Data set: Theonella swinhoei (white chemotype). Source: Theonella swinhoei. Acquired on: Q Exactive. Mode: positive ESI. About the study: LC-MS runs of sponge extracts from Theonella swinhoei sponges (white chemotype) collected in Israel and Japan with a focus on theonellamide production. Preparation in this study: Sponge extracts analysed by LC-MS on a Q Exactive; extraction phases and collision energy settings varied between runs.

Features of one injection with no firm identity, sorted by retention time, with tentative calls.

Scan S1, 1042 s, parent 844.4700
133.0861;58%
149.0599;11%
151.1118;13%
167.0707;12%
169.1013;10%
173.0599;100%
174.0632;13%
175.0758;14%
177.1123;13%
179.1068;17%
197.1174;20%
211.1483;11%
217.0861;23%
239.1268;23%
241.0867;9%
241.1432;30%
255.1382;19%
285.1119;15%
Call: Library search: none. No confident formula. Fragments with one fitting formula: 169.1013 C13H13+.

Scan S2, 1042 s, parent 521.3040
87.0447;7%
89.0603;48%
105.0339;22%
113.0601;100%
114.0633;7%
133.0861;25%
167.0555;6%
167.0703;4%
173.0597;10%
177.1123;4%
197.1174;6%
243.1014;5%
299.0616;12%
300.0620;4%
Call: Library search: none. No confident formula. Fragments with one fitting formula: 113.0601 C6H9O2+, 89.0603 C4H9O2+, 87.0447 C4H7O2+. Often a marker: 89.0603 (polyethylene glycol unit); isomers are possible.

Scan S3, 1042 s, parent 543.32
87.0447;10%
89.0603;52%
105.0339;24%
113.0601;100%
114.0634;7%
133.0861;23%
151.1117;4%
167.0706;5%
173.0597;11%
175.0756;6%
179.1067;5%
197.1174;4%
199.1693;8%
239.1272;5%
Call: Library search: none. No confident formula. Fragments with one fitting formula: 113.0601 C6H9O2+, 89.0603 C4H9O2+, 87.0447 C4H7O2+. Often a marker: 89.0603 (polyethylene glycol unit); isomers are possible.

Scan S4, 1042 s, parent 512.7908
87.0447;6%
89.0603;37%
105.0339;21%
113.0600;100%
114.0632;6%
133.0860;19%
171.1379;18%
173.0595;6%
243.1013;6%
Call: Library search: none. No confident formula. Fragments with one fitting formula: 113.0600 C6H9O2+, 89.0603 C4H9O2+, 87.0447 C4H7O2+. Often a marker: 89.0603 (polyethylene glycol unit); isomers are possible.

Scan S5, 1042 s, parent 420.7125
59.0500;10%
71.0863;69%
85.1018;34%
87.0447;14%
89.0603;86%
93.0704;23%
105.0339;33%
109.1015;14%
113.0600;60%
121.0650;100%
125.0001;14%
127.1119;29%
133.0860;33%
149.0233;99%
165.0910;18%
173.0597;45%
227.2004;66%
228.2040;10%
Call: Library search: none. No confident formula. Fragments with one fitting formula: 121.0650 C8H9O+, 113.0600 C6H9O2+, 109.1015 C8H13+, 93.0704 C7H9+, 89.0603 C4H9O2+, 87.0447 C4H7O2+, 85.1018 C6H13+, 71.0863 C5H11+, 59.0500 C3H7O+. Often a marker: 89.0603 (polyethylene glycol unit); isomers are possible.

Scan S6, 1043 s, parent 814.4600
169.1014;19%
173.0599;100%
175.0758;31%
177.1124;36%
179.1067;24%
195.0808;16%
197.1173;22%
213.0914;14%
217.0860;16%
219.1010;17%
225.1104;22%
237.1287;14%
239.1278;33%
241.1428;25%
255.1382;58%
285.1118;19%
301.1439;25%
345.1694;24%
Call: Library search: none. No confident formula. Fragments with one fitting formula: 169.1014 C13H13+.

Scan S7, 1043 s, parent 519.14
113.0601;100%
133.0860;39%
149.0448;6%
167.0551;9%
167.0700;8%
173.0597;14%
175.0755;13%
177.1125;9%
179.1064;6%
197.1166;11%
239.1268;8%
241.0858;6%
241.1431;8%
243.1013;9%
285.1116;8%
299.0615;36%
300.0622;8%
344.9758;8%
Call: Reads as metal adduct ion. A better scan would help confirm this. Estimated probability 0.77.

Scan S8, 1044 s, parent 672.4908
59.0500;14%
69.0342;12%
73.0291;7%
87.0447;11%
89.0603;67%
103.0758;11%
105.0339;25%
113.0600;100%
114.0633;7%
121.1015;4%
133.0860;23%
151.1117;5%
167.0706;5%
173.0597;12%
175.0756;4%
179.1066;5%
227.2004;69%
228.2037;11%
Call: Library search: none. No confident formula. Fragments with one fitting formula: 113.0600 C6H9O2+, 103.0758 C5H11O2+, 89.0603 C4H9O2+, 87.0447 C4H7O2+, 73.0291 C3H5O2+, 69.0342 C4H5O+, 59.0500 C3H7O+. Often a marker: 89.0603 (polyethylene glycol unit); isomers are possible.

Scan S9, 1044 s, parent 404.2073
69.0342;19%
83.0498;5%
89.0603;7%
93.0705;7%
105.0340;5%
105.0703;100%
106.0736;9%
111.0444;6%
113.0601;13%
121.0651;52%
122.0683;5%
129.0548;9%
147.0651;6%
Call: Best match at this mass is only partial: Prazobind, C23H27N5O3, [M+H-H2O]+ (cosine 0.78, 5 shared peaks). No confident formula. Fragments with one fitting formula: 121.0651 C8H9O+, 113.0601 C6H9O2+, 111.0444 C6H7O2+, 105.0703 C8H9+, 93.0705 C7H9+, 89.0603 C4H9O2+, 83.0498 C5H7O+, 69.0342 C4H5O+.

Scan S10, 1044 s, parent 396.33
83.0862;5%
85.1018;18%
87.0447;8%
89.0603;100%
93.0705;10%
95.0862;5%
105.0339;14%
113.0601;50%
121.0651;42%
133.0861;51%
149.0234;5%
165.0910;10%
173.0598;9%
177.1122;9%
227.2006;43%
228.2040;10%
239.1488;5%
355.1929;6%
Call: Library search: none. No confident formula. Fragments with one fitting formula: 121.0651 C8H9O+, 113.0601 C6H9O2+, 95.0862 C7H11+, 93.0705 C7H9+, 89.0603 C4H9O2+, 87.0447 C4H7O2+, 85.1018 C6H13+, 83.0862 C6H11+. Often a marker: 89.0603 (polyethylene glycol unit); isomers are possible.

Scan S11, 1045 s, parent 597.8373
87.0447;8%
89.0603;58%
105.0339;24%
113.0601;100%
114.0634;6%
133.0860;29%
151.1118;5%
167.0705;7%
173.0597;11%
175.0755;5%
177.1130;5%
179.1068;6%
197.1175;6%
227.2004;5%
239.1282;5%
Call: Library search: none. No confident formula. Fragments with one fitting formula: 113.0601 C6H9O2+, 89.0603 C4H9O2+, 87.0447 C4H7O2+. Often a marker: 89.0603 (polyethylene glycol unit); isomers are possible.

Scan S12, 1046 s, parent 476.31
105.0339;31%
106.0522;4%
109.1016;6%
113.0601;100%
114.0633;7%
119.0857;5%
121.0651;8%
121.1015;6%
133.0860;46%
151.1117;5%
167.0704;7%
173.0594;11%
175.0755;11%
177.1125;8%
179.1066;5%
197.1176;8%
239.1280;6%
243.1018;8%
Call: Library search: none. No confident formula. Fragments with one fitting formula: 121.1015 C9H13+, 121.0651 C8H9O+, 119.0857 C9H11+, 113.0601 C6H9O2+, 109.1016 C8H13+.

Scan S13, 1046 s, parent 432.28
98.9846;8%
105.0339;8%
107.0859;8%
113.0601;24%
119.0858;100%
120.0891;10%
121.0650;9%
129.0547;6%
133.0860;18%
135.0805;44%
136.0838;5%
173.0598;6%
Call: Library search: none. No confident formula. Fragments with one fitting formula: 121.0650 C8H9O+, 119.0858 C9H11+, 113.0601 C6H9O2+, 107.0859 C8H11+.

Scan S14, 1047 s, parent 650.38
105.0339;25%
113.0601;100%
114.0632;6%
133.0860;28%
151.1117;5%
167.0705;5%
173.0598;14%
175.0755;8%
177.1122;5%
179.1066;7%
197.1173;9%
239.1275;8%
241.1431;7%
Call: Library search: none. No confident formula. Fragments with one fitting formula: 113.0601 C6H9O2+.

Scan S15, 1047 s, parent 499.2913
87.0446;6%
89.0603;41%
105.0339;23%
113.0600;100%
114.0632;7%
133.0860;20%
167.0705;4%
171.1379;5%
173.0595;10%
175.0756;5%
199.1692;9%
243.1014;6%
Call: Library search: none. No confident formula. Fragments with one fitting formula: 113.0600 C6H9O2+, 89.0603 C4H9O2+, 87.0446 C4H7O2+. Often a marker: 89.0603 (polyethylene glycol unit); isomers are possible.

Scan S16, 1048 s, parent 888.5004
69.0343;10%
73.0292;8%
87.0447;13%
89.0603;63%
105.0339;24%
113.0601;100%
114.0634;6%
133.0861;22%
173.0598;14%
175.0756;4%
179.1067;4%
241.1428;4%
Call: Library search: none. No confident formula. Fragments with one fitting formula: 113.0601 C6H9O2+, 89.0603 C4H9O2+, 87.0447 C4H7O2+, 73.0292 C3H5O2+, 69.0343 C4H5O+. Often a marker: 89.0603 (polyethylene glycol unit); isomers are possible.

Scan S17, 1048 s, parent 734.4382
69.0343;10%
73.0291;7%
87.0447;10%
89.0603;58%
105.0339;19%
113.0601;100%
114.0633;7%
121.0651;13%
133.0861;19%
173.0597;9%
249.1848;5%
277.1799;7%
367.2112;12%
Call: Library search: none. No confident formula. Fragments with one fitting formula: 121.0651 C8H9O+, 113.0601 C6H9O2+, 89.0603 C4H9O2+, 87.0447 C4H7O2+, 73.0291 C3H5O2+, 69.0343 C4H5O+. Often a marker: 89.0603 (polyethylene glycol unit); isomers are possible.

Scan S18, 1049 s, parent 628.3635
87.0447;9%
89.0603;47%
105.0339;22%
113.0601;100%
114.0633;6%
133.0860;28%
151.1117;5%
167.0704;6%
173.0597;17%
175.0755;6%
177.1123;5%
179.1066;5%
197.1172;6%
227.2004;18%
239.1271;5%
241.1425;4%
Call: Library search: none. No confident formula. Fragments with one fitting formula: 113.0601 C6H9O2+, 89.0603 C4H9O2+, 87.0447 C4H7O2+. Often a marker: 89.0603 (polyethylene glycol unit); isomers are possible.

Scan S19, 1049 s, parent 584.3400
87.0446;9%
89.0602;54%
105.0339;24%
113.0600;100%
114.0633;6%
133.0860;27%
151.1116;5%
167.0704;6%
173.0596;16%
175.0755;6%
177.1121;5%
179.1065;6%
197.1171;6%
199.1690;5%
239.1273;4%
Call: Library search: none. No confident formula. Fragments with one fitting formula: 113.0600 C6H9O2+, 89.0602 C4H9O2+, 87.0446 C4H7O2+. Often a marker: 89.0602 (polyethylene glycol unit); isomers are possible.

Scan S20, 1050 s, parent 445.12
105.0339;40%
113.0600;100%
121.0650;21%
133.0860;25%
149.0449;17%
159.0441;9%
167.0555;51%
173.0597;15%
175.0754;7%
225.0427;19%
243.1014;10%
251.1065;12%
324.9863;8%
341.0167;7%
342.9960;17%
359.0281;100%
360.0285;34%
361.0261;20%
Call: Reads as siloxane background ion. Estimated probability 0.95.

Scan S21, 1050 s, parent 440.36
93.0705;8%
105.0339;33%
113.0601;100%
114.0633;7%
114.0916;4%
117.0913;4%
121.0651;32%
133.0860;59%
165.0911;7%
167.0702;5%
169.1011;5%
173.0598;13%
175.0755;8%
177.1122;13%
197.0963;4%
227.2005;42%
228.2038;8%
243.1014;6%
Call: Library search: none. No confident formula. Fragments with one fitting formula: 121.0651 C8H9O+, 113.0601 C6H9O2+, 93.0705 C7H9+.

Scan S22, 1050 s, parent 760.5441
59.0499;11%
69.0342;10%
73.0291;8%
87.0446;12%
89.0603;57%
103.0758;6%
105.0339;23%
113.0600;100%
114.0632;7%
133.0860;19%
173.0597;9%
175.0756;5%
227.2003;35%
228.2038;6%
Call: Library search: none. No confident formula. Fragments with one fitting formula: 113.0600 C6H9O2+, 103.0758 C5H11O2+, 89.0603 C4H9O2+, 87.0446 C4H7O2+, 73.0291 C3H5O2+, 69.0342 C4H5O+, 59.0499 C3H7O+. Often a marker: 89.0603 (polyethylene glycol unit); isomers are possible.

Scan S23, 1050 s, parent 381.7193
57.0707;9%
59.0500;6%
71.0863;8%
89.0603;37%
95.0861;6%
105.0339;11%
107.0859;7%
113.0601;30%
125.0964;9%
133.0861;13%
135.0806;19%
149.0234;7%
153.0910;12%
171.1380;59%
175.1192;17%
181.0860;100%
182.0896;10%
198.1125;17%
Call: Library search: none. No confident formula. Fragments with one fitting formula: 125.0964 C8H13O+, 113.0601 C6H9O2+, 107.0859 C8H11+, 95.0861 C7H11+, 89.0603 C4H9O2+, 71.0863 C5H11+, 59.0500 C3H7O+, 57.0707 C4H9+. Often a marker: 89.0603 (polyethylene glycol unit); isomers are possible.

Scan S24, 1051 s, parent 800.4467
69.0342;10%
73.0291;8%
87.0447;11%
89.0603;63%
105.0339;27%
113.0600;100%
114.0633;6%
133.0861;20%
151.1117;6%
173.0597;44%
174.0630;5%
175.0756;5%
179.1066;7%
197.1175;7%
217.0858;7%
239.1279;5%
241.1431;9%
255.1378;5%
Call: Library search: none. No confident formula. Fragments with one fitting formula: 113.0600 C6H9O2+, 89.0603 C4H9O2+, 87.0447 C4H7O2+, 73.0291 C3H5O2+, 69.0342 C4H5O+. Often a marker: 89.0603 (polyethylene glycol unit); isomers are possible.

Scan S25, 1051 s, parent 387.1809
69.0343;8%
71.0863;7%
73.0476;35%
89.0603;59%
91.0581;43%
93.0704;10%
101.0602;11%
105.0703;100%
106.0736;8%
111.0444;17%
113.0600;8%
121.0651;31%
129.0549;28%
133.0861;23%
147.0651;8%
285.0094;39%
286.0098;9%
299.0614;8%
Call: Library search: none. No confident formula. Fragments with one fitting formula: 121.0651 C8H9O+, 113.0600 C6H9O2+, 111.0444 C6H7O2+, 105.0703 C8H9+, 101.0602 C5H9O2+, 93.0704 C7H9+, 89.0603 C4H9O2+, 71.0863 C5H11+, 69.0343 C4H5O+. Often a marker: 89.0603 (polyethylene glycol unit); isomers are possible.
